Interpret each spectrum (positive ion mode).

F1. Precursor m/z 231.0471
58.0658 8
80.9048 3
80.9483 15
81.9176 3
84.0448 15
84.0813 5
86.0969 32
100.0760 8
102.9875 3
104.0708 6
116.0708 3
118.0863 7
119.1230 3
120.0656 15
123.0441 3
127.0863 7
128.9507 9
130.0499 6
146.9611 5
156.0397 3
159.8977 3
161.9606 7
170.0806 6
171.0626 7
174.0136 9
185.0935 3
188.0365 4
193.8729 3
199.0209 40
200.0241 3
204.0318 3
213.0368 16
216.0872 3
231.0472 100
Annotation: Neutral losses: H2O to 213.0368, CH4O to 199.0209. Formula: undetermined. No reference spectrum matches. It comes off at 0.3 min.

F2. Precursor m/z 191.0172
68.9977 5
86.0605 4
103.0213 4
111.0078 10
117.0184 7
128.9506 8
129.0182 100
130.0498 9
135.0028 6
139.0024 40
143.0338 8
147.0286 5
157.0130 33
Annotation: Reads as inorganic or metal-containing ion. A better scan would help confirm this. Estimated probability 0.78. It comes off at 0.3 min.

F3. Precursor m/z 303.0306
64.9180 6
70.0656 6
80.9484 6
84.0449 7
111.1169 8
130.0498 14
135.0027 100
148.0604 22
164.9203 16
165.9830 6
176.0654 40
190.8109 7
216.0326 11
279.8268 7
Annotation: By mass alone: 84.0449 C4H6NO+, 70.0656 C4H8N+. Formula: undetermined. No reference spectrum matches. It comes off at 0.3 min.

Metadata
Sample origin: Homo sapiens
Mass spectrometer: Q Exactive
This injection: material: blood plasma
Dataset: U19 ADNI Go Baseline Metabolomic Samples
